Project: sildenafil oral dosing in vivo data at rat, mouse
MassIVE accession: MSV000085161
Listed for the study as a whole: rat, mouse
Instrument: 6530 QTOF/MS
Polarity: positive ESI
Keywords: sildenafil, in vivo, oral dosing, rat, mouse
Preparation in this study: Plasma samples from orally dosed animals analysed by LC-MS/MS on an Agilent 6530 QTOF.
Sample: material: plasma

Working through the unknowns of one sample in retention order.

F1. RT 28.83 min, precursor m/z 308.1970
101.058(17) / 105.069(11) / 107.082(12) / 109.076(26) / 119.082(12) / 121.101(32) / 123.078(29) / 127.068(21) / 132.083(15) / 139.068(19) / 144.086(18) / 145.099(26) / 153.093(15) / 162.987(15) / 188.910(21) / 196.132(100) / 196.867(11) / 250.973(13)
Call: Candidate ion formulas, none certain: C16H26N3O3+ (46% of fragment height). Fragments with one fitting formula: 121.101 C9H13+, 109.076 C6H9N2+, 105.069 C8H9+.

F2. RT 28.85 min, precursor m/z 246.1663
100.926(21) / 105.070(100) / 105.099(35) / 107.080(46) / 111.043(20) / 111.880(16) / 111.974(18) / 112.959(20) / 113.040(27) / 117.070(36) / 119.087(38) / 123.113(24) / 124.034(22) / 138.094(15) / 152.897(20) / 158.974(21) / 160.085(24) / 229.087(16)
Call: No annotation.

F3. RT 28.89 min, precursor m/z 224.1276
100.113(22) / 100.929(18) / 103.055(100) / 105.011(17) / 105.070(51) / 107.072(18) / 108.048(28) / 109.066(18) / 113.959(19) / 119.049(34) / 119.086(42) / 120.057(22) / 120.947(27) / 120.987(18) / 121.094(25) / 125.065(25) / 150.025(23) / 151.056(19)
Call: Composition C12H18NO3+; not identified further. Some main peaks are unassigned, so the spectrum may be mixed.

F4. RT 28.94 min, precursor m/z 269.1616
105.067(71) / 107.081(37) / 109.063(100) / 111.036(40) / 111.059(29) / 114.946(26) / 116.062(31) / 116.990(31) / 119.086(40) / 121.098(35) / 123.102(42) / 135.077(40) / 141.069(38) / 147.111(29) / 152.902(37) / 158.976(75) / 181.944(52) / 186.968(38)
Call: Fragments with one fitting formula: 107.081 C3H11N2O2+.

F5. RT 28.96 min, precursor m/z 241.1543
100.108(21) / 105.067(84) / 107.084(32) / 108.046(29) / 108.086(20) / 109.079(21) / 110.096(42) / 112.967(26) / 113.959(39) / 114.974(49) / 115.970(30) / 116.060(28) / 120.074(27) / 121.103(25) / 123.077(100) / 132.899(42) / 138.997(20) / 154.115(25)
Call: Best ion formula, uncertain: C12H21N2O3+. Some main peaks are unassigned, so the spectrum may be mixed.

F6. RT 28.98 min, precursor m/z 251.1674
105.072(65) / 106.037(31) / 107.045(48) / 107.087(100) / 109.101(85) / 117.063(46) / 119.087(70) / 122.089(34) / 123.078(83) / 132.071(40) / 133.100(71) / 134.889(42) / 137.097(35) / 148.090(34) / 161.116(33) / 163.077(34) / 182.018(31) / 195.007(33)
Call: Unknown.

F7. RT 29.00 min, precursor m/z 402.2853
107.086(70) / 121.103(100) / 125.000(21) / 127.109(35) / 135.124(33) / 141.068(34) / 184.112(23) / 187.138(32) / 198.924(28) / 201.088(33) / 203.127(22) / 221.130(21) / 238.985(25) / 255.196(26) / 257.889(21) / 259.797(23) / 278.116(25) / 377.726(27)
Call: Best ion formula, uncertain: C21H40NO6+. Some main peaks are unassigned, so the spectrum may be mixed.

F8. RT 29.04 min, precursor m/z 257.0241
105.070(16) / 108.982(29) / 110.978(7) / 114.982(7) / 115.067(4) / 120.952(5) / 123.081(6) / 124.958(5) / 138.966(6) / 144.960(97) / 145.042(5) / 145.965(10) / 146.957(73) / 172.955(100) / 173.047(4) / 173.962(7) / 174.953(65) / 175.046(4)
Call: Reads as inorganic or metal-containing ion. Confidence 0.80.

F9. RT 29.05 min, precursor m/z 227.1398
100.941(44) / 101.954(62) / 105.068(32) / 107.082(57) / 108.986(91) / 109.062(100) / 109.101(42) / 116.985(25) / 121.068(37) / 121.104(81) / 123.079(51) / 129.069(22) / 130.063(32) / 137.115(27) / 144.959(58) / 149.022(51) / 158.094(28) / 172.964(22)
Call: Fragments with one fitting formula: 109.101 C8H13+.

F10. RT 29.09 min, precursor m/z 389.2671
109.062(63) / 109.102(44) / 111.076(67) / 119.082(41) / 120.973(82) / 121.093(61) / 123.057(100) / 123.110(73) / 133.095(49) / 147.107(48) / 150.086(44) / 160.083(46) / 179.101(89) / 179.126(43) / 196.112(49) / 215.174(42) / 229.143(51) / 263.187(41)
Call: Best ion formula, uncertain: C24H37O4+. This scan alone may not settle the call. Some main peaks are unassigned, so the spectrum may be mixed.

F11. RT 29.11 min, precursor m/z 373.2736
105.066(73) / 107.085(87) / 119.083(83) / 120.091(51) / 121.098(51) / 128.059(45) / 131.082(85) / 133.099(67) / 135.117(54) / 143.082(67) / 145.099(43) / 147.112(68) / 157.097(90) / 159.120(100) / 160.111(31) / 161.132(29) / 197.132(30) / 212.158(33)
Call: Composition C24H37O3+; not identified further. Some main peaks are unassigned, so the spectrum may be mixed.

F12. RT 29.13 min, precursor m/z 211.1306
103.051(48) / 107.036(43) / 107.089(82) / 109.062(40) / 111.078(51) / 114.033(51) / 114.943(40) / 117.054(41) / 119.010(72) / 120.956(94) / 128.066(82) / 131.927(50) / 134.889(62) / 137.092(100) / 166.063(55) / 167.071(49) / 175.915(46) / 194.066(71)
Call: Fragments with one fitting formula: 117.054 C5H9O3+.

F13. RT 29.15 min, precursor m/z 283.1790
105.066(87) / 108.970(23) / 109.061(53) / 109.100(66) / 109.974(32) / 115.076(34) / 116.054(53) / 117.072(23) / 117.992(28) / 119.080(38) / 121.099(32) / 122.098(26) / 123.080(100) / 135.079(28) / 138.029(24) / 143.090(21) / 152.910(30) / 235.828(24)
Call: Fragments with one fitting formula: 105.066 C3H9N2O2+.

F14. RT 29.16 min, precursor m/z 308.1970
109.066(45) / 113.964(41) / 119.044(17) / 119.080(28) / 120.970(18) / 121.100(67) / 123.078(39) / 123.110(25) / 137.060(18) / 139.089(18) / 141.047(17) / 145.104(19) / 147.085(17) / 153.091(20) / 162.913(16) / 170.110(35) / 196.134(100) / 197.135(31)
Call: Fragments with one fitting formula: 137.060 C8H9O2+, 121.100 C9H13+.

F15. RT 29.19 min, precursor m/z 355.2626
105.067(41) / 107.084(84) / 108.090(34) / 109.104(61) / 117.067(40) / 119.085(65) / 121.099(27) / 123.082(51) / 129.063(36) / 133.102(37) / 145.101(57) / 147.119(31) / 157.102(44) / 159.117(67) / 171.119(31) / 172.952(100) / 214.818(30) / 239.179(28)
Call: Best ion formula, uncertain: C24H35O2+. Some main peaks are unassigned, so the spectrum may be mixed.

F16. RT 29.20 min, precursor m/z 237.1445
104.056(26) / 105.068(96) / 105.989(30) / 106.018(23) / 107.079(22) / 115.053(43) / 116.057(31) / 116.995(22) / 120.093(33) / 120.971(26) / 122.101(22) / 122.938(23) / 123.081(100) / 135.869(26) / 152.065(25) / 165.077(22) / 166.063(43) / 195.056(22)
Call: No annotation.

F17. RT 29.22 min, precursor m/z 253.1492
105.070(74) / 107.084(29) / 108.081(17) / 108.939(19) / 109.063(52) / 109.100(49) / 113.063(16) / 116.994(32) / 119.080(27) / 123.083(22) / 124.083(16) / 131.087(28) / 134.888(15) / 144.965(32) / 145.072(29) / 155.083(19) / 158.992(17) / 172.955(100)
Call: Fragments with one fitting formula: 108.081 C7H10N+.

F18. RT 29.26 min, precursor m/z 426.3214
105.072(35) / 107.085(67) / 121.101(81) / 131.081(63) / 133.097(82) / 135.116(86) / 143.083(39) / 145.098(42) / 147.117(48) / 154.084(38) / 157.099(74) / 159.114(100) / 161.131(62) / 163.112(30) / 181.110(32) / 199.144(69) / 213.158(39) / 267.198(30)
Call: Composition C24H44NO5+; not identified further. Some main peaks are unassigned, so the spectrum may be mixed.

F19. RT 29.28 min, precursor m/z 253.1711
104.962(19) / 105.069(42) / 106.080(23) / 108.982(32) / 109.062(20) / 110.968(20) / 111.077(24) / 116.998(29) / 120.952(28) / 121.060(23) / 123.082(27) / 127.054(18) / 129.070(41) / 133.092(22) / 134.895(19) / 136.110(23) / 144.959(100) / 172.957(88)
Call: Fragments with one fitting formula: 129.070 C10H9+, 127.054 C10H7+.

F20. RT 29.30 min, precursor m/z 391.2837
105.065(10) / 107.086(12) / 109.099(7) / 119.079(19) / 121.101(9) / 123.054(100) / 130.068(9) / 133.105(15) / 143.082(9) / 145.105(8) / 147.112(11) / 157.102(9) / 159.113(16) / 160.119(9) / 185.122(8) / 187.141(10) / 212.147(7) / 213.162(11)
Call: Composition C24H39O4+; not identified further. Some main peaks are unassigned, so the spectrum may be mixed.

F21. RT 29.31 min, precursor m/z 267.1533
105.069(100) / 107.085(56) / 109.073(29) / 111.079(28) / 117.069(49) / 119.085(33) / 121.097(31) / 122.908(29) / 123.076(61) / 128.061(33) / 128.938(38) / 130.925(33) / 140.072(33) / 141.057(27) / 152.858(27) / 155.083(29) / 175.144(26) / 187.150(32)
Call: Fragments with one fitting formula: 119.085 C9H11+, 117.069 C9H9+, 107.085 C8H11+.

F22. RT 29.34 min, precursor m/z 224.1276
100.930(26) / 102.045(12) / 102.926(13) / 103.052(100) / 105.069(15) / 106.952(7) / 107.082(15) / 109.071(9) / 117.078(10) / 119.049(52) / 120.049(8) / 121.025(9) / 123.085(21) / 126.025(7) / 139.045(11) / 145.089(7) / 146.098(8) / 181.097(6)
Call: Best ion formula, uncertain: C12H18NO3+. Some main peaks are unassigned, so the spectrum may be mixed.

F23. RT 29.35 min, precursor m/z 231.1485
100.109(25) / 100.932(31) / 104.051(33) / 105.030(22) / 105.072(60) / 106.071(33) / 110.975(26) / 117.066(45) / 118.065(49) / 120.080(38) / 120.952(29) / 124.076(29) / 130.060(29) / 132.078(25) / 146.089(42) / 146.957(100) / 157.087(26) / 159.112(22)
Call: Best ion formula, uncertain: C14H19N2O+. Some main peaks are unassigned, so the spectrum may be mixed.

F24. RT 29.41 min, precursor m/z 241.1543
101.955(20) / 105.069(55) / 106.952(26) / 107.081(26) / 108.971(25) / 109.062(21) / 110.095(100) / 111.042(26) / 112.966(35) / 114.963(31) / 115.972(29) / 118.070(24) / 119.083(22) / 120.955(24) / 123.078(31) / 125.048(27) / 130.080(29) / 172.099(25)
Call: Best ion formula, uncertain: C12H21N2O3+. Some main peaks are unassigned, so the spectrum may be mixed.

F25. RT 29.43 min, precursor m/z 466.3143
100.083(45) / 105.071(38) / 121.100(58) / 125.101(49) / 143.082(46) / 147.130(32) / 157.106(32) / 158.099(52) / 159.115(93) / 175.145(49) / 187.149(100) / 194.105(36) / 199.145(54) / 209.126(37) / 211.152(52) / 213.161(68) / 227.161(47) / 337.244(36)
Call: Composition C26H44NO6+; not identified further. Some main peaks are unassigned, so the spectrum may be mixed.
